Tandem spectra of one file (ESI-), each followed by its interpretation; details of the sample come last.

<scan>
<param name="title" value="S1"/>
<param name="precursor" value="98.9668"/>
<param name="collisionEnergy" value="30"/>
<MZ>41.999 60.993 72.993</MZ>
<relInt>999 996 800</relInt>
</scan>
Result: Ion formula probably CH2ClO3-. What was isolated is the M+2 isotope of that ion. Retention time: 2.6 min.

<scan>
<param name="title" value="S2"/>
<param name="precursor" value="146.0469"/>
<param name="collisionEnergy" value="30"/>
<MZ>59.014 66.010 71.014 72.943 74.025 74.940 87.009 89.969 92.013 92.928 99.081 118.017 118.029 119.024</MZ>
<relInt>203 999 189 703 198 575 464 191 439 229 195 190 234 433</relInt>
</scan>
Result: Fragments with one fitting formula: 87.009 C3H3O3-, 74.025 C2H4NO2-, 71.014 C3H3O2-, 59.014 C2H3O2-. Possible markers: 74.025 (glycinate). The spectrum may be mixed. Retention time: 2.7 min.

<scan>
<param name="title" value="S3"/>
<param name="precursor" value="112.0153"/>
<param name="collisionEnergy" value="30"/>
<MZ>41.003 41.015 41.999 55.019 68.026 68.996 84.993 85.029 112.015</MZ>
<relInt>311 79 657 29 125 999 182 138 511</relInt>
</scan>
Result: C3H2N3O2-; most likely C3H3N3O2 as [M-H]-. No structure assigned. The spectrum may be mixed. Retention time: 2.7 min.

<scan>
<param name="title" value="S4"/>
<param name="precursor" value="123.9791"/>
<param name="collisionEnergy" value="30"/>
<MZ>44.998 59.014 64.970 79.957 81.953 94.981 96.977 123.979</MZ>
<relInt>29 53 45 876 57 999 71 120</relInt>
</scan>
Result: C2H3O4S-; most likely C2H4O4S as [M-H]-. No structure assigned. What was isolated is the M+1 isotope of that ion. Estimated probability 0.90. The spectrum may be mixed. Retention time: 2.7 min.

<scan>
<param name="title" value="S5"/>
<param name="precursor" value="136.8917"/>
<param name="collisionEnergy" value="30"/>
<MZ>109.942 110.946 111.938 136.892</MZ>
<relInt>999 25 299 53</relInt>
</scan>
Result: Likely inorganic or metal-containing ion. Estimated probability 0.80. The spectrum may be mixed. Retention time: 2.7 min.

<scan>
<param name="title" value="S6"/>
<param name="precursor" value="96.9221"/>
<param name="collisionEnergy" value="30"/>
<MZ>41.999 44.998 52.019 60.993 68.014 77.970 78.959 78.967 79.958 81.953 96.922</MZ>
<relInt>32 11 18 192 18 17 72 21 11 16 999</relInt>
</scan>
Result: No annotation. The spectrum may be mixed. Retention time: 2.7 min.

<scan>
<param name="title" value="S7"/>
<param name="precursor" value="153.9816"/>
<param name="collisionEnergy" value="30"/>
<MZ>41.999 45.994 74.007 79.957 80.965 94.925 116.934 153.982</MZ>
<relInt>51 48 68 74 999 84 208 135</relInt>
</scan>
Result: C2H4NO5S-; most likely C2H5NO5S as [M-H]-. No structure assigned. Estimated probability 0.85. Retention time: 2.7 min.
Peaks:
- 41.999 CNO-
- 80.965 HO3S-
- 153.982 C2H4NO5S- (precursor)

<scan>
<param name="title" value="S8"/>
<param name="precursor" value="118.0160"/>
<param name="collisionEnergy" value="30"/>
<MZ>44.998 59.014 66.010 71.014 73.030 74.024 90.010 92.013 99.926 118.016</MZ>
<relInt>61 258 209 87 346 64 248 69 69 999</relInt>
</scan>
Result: Fragments with one fitting formula: 74.024 C2H4NO2-, 71.014 C3H3O2-, 59.014 C2H3O2-. Possible markers: 74.024 (glycinate). Retention time: 2.7 min.

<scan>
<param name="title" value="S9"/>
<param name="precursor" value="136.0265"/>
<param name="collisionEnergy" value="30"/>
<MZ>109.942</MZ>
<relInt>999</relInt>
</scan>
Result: C4H2N5O-; most likely C4H3N5O as [M-H]-. No structure assigned. The spectrum may be mixed. Retention time: 2.7 min.

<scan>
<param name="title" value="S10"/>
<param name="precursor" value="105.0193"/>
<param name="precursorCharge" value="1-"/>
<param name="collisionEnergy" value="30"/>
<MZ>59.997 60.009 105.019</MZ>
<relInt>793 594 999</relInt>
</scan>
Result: The ion is C3H5O4-. A better scan would help confirm this. Retention time: 2.7 min.

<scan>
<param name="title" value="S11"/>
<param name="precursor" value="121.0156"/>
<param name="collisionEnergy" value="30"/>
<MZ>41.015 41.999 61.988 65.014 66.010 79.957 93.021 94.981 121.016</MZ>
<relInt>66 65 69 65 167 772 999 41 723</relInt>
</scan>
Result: Ion formula probably C4HN4O-. Estimated probability 0.77. The spectrum may be mixed. Retention time: 2.7 min.
Peaks:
- 65.014 C3HN2-
- 121.016 C4HN4O- (precursor)

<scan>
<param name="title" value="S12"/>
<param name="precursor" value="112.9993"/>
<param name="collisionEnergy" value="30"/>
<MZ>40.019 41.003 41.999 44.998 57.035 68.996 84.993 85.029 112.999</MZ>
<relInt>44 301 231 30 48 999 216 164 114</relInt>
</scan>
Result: C3HN2O3-; most likely C3H2N2O3 as [M-H]-. No structure assigned. The spectrum may be mixed. Retention time: 2.7 min.

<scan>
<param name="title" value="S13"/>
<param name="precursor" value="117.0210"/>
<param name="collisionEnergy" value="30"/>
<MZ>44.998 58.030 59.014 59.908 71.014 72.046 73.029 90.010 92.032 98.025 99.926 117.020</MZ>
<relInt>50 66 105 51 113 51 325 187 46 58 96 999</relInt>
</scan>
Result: Losses from the precursor: HCN to 90.010. Fragments with one fitting formula: 73.029 C3H5O2-, 71.014 C3H3O2-. The spectrum may be mixed. Retention time: 2.7 min.

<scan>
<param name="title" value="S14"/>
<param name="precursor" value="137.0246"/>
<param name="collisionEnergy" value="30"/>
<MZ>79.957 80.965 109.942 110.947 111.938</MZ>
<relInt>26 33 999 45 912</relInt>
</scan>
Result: C7H5O3-; most likely C7H6O3 as [M-H]-. No structure assigned. Some main peaks are unassigned, so the spectrum may be mixed. The spectrum may be mixed. Retention time: 2.7 min.

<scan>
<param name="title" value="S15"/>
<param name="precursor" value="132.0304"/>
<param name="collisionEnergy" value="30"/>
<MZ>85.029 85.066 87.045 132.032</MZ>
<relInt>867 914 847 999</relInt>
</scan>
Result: The ion is C4H6NO4-. A better scan would help confirm this. The spectrum may be mixed. Retention time: 2.7 min.

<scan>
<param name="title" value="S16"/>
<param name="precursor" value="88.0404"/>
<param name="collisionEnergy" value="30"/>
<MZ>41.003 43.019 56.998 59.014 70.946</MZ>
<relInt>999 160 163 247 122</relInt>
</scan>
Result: Fragments with one fitting formula: 59.014 C2H3O2-, 56.998 C2HO2-, 43.019 C2H3O-, 41.003 C2HO-. The spectrum may be mixed. Retention time: 2.7 min.

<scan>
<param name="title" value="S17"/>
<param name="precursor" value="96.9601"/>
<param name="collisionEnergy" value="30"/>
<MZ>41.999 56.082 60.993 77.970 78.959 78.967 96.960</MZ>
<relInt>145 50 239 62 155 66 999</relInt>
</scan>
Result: Ion formula probably HO4S-. Possibly formed in the source. The spectrum may be mixed. Retention time: 2.7 min.

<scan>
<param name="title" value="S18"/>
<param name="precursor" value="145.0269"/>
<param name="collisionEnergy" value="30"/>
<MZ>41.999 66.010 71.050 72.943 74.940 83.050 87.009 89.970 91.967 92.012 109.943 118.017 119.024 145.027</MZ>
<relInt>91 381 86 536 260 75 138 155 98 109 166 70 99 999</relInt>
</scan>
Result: Ion formula probably C5HN6-. The spectrum may be mixed. Retention time: 2.7 min.

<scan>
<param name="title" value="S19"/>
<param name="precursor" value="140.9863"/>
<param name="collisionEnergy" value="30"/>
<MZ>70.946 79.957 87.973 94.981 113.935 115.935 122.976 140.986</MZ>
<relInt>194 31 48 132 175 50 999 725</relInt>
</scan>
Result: Ion formula probably C2H5O5S-. Estimated probability 0.80. Retention time: 2.7 min.
Peaks:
- 94.981 CH3O3S-
- 122.976 C2H3O4S-
- 140.986 C2H5O5S- (precursor)

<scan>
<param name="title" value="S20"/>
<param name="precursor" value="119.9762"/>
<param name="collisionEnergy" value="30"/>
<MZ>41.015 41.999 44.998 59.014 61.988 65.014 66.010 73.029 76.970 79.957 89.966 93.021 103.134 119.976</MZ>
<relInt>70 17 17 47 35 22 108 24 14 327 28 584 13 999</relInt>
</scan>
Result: C2H2NO3S-; most likely C2H3NO3S as [M-H]-. No structure assigned. The spectrum may be mixed. Retention time: 2.7 min.

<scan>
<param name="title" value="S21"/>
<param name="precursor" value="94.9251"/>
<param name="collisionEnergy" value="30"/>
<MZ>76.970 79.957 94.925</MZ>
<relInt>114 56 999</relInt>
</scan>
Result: Likely inorganic or metal-containing ion. A better scan would help confirm this. Estimated probability 0.78. The spectrum may be mixed. Retention time: 2.7 min.

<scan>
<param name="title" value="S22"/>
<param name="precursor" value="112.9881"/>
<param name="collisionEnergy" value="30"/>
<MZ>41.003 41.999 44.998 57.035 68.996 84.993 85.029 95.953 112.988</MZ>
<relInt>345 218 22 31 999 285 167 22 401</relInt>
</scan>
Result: C4HO4-; most likely C4H2O4 as [M-H]-. No structure assigned. The spectrum may be mixed. Retention time: 2.7 min.

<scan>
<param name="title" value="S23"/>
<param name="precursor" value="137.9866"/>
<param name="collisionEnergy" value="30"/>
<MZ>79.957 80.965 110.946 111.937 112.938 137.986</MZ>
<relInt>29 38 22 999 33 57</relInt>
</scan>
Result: Likely inorganic or metal-containing ion. Estimated probability 0.80. The spectrum may be mixed. Retention time: 2.7 min.

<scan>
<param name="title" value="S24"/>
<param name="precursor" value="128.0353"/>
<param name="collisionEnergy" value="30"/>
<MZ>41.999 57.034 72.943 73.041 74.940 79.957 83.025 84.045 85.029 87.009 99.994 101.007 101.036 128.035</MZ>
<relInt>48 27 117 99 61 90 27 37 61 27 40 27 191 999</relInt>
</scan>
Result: The ion is C5H6NO3-. The spectrum may be mixed. Retention time: 2.7 min.

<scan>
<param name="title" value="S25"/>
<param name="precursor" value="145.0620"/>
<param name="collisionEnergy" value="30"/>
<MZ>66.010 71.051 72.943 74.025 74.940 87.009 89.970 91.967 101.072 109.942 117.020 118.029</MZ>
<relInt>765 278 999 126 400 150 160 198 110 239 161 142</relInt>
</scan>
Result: Losses from the precursor: CO2 to 101.072. Fragments with one fitting formula: 101.072 C4H9N2O-, 87.009 C3H3O3-, 74.025 C2H4NO2-, 71.051 C4H7O-. Retention time: 2.7 min.

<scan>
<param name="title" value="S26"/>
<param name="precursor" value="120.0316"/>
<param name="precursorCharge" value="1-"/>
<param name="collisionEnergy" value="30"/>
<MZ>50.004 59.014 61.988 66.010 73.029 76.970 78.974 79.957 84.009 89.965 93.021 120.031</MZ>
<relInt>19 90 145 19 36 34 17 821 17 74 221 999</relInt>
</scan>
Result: Ion formula probably C4H2N5-. Retention time: 2.7 min.

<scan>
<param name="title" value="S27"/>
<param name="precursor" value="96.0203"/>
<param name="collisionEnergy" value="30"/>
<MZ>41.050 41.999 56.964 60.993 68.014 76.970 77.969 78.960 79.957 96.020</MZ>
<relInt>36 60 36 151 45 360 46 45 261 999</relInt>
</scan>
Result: Likely inorganic or metal-containing ion. Estimated probability 0.80. Retention time: 2.7 min.

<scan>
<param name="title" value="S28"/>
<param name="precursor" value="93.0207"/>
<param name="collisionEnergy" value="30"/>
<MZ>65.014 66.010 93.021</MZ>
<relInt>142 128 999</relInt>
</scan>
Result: C3HN4-; most likely C3H2N4 as [M-H]-. No structure assigned. The spectrum may be mixed. Retention time: 2.7 min.

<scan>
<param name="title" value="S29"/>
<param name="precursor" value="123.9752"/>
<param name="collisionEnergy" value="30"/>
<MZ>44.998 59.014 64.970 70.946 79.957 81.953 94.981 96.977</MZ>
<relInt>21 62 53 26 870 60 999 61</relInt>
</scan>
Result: Likely inorganic or metal-containing ion. Estimated probability 0.80. The spectrum may be mixed. Retention time: 2.7 min.

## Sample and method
MS platform: Thermo Orbitrap Exploris 120
Sample: run type: pooled QC; chromatography: HILIC; ACQUITY UPLC BEH Amide (150 x 2.1 mm, 1.7 μm); material: Tumor cells
Data set: Comparative Untargeted Metabolomics of TIGAR-Knockout and Control HT29 CL.16E Cells
